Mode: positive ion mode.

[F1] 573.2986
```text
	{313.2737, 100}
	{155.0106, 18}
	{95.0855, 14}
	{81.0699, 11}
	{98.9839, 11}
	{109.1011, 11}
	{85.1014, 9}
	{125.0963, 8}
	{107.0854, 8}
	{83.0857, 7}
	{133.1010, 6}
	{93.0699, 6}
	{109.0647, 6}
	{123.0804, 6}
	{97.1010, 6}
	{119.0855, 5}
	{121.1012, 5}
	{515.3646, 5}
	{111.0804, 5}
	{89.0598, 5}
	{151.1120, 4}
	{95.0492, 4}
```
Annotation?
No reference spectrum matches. Ranked ion formulas (unconfirmed): C32H46O7P+, score 0.08. Low-mass fragments fit 119.0855 C9H11+, 109.1011 C8H13+, 109.0647 C7H9O+, 107.0854 C8H11+, 97.1010 C7H13+, 95.0855 C7H11+, 93.0699 C7H9+, 85.1014 C6H13+, 83.0857 C6H11+, 81.0699 C6H9+. It comes off at 5.6 min.

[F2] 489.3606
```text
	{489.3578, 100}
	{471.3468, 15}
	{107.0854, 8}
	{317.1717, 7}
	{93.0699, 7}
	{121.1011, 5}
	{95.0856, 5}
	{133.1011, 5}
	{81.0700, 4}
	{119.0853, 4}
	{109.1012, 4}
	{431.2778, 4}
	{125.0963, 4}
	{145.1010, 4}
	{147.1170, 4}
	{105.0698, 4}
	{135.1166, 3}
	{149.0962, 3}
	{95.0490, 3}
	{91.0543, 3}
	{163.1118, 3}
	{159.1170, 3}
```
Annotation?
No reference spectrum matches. No confident formula. Low-mass fragments fit 163.1118 C11H15O+, 159.1170 C12H15+, 149.0962 C10H13O+, 147.1170 C11H15+, 145.1010 C11H13+, 135.1166 C10H15+, 119.0853 C9H11+, 109.1012 C8H13+, 107.0854 C8H11+, 105.0698 C8H9+, 95.0856 C7H11+, 95.0490 C6H7O+, 93.0699 C7H9+, 91.0543 C7H7+, 81.0700 C6H9+. Commonly read as 91.0543 (benzyl or tropylium), though other structures fit. It comes off at 5.6 min.

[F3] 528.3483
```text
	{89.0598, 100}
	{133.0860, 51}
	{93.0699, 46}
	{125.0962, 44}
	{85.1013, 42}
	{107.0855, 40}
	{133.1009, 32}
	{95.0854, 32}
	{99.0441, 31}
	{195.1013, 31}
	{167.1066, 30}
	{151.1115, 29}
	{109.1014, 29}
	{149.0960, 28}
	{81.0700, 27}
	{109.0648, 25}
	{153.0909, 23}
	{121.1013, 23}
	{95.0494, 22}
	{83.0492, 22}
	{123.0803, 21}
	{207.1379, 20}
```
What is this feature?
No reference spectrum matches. No confident formula. Low-mass fragments fit 151.1115 C10H15O+, 149.0960 C10H13O+, 109.1014 C8H13+, 109.0648 C7H9O+, 107.0855 C8H11+, 99.0441 C5H7O2+, 95.0854 C7H11+, 95.0494 C6H7O+, 93.0699 C7H9+, 89.0598 C4H9O2+, 85.1013 C6H13+, 83.0492 C5H7O+, 81.0700 C6H9+. Commonly read as 89.0598 (polyethylene glycol unit), though other structures fit. It comes off at 5.7 min.

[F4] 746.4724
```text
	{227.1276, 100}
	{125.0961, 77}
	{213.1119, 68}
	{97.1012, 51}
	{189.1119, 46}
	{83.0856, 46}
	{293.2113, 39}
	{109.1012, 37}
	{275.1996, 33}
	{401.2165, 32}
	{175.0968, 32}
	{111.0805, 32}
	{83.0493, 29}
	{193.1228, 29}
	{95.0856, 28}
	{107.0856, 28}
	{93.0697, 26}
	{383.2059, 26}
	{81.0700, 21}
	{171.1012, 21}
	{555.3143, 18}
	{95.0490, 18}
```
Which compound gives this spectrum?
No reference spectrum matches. No confident formula. Low-mass fragments fit 111.0805 C7H11O+, 109.1012 C8H13+, 107.0856 C8H11+, 97.1012 C7H13+, 95.0856 C7H11+, 95.0490 C6H7O+, 93.0697 C7H9+, 83.0856 C6H11+, 83.0493 C5H7O+, 81.0700 C6H9+. It comes off at 5.7 min.

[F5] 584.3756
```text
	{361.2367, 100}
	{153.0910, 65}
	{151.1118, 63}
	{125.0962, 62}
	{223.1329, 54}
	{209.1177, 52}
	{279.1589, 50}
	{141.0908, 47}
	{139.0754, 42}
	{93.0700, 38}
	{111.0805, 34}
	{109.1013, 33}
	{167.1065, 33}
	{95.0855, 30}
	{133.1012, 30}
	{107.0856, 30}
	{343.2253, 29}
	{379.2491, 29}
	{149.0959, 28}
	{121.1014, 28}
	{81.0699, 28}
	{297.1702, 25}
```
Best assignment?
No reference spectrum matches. Ranked ion formulas (unconfirmed): C38H50NO4+, score 0.12. Low-mass fragments fit 151.1118 C10H15O+, 149.0959 C10H13O+, 141.0908 C8H13O2+, 111.0805 C7H11O+, 109.1013 C8H13+, 107.0856 C8H11+, 95.0855 C7H11+, 93.0700 C7H9+, 81.0699 C6H9+. It comes off at 5.7 min.

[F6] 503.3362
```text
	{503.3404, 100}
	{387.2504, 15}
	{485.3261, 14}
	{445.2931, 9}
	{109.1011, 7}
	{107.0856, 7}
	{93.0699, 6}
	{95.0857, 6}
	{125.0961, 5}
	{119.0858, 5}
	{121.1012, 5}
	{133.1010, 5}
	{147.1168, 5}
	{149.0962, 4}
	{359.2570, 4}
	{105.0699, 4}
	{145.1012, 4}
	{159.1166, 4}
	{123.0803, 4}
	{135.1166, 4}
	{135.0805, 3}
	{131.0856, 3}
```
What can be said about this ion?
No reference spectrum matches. No confident formula. Precursor loses H2O to 485.3261. Low-mass fragments fit 159.1166 C12H15+, 149.0962 C10H13O+, 147.1168 C11H15+, 145.1012 C11H13+, 135.1166 C10H15+, 131.0856 C10H11+, 119.0858 C9H11+, 109.1011 C8H13+, 107.0856 C8H11+, 105.0699 C8H9+, 95.0857 C7H11+, 93.0699 C7H9+. It comes off at 5.7 min.

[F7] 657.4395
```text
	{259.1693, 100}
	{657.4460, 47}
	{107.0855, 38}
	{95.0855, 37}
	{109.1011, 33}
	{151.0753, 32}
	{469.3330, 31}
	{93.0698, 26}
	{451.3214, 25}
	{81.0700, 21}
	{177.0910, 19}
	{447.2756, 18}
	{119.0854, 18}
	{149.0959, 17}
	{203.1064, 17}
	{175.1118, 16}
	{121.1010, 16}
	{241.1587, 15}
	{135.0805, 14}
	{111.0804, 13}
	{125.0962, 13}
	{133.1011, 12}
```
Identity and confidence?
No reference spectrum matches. No confident formula. Low-mass fragments fit 149.0959 C10H13O+, 119.0854 C9H11+, 111.0804 C7H11O+, 109.1011 C8H13+, 107.0855 C8H11+, 95.0855 C7H11+, 93.0698 C7H9+, 81.0700 C6H9+. It comes off at 5.7 min.

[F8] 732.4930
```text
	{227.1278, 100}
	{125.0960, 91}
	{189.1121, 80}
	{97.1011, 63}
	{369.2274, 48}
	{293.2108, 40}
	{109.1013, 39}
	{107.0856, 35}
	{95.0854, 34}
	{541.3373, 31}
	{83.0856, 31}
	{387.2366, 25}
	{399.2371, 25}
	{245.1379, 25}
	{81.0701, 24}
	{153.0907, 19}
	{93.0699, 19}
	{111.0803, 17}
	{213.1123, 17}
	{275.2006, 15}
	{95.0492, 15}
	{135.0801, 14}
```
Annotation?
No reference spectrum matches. Ranked ion formulas (unconfirmed): C42H71NO7P+, score 0.13. Low-mass fragments fit 111.0803 C7H11O+, 109.1013 C8H13+, 107.0856 C8H11+, 97.1011 C7H13+, 95.0854 C7H11+, 95.0492 C6H7O+, 93.0699 C7H9+, 83.0856 C6H11+, 81.0701 C6H9+. It comes off at 5.7 min.

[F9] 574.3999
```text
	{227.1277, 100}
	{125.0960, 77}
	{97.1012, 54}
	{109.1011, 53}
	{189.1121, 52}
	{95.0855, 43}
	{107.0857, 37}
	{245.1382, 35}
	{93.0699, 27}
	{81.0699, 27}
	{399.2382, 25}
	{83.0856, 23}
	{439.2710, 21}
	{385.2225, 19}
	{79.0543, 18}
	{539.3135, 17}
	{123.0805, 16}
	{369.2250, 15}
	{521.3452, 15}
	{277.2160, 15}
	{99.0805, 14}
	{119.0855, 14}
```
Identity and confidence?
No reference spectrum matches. No confident formula. Low-mass fragments fit 119.0855 C9H11+, 109.1011 C8H13+, 107.0857 C8H11+, 99.0805 C6H11O+, 97.1012 C7H13+, 95.0855 C7H11+, 93.0699 C7H9+, 83.0856 C6H11+, 81.0699 C6H9+, 79.0543 C6H7+. It comes off at 5.8 min.

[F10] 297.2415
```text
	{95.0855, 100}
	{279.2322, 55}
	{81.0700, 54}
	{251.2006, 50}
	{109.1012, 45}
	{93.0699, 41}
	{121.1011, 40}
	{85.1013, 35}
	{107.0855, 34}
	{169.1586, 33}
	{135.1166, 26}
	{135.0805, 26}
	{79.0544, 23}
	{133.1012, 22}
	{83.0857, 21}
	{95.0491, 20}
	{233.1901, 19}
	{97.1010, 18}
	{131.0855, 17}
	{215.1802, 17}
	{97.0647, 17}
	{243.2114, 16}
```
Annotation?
A weak lead: FA 18:2;O, C18H32O3, [M+H]+. It comes off at 5.8 min.
Fragment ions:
- 79.0544 C6H7+
- 81.0700 C6H9+
- 83.0857 C6H11+
- 85.1013 C6H13+
- 93.0699 C7H9+
- 95.0491 C6H7O+
- 95.0855 C7H11+
- 97.0647 C6H9O+
- 97.1010 C7H13+
- 107.0855 C8H11+
- 109.1012 C8H13+
- 131.0855 C10H11+
- 135.1166 C10H15+
- 169.1586 C11H21O+
- 215.1802 C16H23+
- 233.1901 C16H25O+
- 243.2114 C18H27+
- 251.2006 C16H27O2+
- 279.2322 C18H31O2+

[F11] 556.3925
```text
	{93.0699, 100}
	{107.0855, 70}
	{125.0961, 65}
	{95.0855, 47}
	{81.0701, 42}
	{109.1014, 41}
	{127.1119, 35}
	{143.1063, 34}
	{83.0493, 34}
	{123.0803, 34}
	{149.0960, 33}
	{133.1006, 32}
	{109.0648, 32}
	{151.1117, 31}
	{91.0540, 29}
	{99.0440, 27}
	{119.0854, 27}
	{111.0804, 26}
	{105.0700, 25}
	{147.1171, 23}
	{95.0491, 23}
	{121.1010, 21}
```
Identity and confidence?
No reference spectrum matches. No confident formula. Low-mass fragments fit 151.1117 C10H15O+, 149.0960 C10H13O+, 147.1171 C11H15+, 143.1063 C8H15O2+, 127.1119 C8H15O+, 119.0854 C9H11+, 111.0804 C7H11O+, 109.1014 C8H13+, 109.0648 C7H9O+, 107.0855 C8H11+, 105.0700 C8H9+, 99.0440 C5H7O2+, 95.0855 C7H11+, 95.0491 C6H7O+, 93.0699 C7H9+, 91.0540 C7H7+, 83.0493 C5H7O+, 81.0701 C6H9+. Commonly read as 91.0540 (benzyl or tropylium), though other structures fit. It comes off at 5.8 min.

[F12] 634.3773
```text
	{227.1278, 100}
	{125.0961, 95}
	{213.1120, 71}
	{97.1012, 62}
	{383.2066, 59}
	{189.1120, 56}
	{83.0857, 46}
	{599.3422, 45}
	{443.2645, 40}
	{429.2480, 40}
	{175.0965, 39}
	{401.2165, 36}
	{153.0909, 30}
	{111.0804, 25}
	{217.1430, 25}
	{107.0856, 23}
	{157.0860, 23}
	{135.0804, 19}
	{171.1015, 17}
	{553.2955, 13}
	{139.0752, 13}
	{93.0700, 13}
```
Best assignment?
C31H56NO12+; most likely C31H52O12 as [M+NH4]+. No structure assigned. It comes off at 5.8 min.
Fragment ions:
- 83.0857 C6H11+
- 93.0700 C7H9+
- 97.1012 C7H13+
- 107.0856 C8H11+
- 111.0804 C7H11O+
- 139.0752 C8H11O2+
- 153.0909 C9H13O2+
- 157.0860 C8H13O3+
- 171.1015 C9H15O3+
- 175.0965 C8H15O4+
- 189.1120 C9H17O4+
- 213.1120 C11H17O4+
- 217.1430 C11H21O4+
- 227.1278 C12H19O4+
- 383.2066 C20H31O7+
- 401.2165 C20H33O8+
- 429.2480 C22H37O8+
- 443.2645 C23H39O8+
- 599.3422 C31H51O11+

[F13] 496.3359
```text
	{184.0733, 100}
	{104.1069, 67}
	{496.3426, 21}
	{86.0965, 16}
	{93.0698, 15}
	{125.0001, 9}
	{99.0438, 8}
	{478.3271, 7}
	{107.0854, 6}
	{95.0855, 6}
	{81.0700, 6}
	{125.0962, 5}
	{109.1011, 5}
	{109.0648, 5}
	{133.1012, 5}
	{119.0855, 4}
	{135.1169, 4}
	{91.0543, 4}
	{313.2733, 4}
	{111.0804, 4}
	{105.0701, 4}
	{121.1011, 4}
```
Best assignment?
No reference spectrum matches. No confident formula. Low-mass fragments fit 109.1011 C8H13+, 107.0854 C8H11+, 104.1069 C5H14NO+, 99.0438 C5H7O2+, 95.0855 C7H11+, 93.0698 C7H9+, 86.0965 C5H12N+, 81.0700 C6H9+. Commonly read as 104.1069 (choline), though other structures fit. It comes off at 5.8 min.

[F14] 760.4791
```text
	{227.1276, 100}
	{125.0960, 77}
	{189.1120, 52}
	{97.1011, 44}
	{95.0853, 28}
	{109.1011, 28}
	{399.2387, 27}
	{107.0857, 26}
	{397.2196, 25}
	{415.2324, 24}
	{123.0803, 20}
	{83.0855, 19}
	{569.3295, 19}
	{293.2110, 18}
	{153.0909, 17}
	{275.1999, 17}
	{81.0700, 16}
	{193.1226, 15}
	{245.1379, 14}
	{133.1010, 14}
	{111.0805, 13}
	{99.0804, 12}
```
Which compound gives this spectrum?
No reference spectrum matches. No confident formula. Low-mass fragments fit 111.0805 C7H11O+, 109.1011 C8H13+, 107.0857 C8H11+, 99.0804 C6H11O+, 97.1011 C7H13+, 95.0853 C7H11+, 83.0855 C6H11+, 81.0700 C6H9+. It comes off at 5.9 min.

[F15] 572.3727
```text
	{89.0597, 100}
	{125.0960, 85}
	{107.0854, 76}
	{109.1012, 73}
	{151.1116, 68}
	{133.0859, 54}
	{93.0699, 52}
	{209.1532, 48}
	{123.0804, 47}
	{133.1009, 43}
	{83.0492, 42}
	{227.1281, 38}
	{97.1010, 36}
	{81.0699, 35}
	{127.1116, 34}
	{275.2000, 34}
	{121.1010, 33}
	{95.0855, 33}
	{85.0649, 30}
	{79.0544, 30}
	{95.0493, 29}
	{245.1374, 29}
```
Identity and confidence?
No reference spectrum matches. No confident formula. Low-mass fragments fit 151.1116 C10H15O+, 127.1116 C8H15O+, 109.1012 C8H13+, 107.0854 C8H11+, 97.1010 C7H13+, 95.0855 C7H11+, 95.0493 C6H7O+, 93.0699 C7H9+, 89.0597 C4H9O2+, 85.0649 C5H9O+, 83.0492 C5H7O+, 81.0699 C6H9+, 79.0544 C6H7+. Commonly read as 89.0597 (polyethylene glycol unit), though other structures fit. It comes off at 5.9 min.

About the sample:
Study organism: Homo sapiens
Mass spectrometer: Q Exactive
Sample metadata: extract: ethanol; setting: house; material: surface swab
Study: Homechem LCMS data
MassIVE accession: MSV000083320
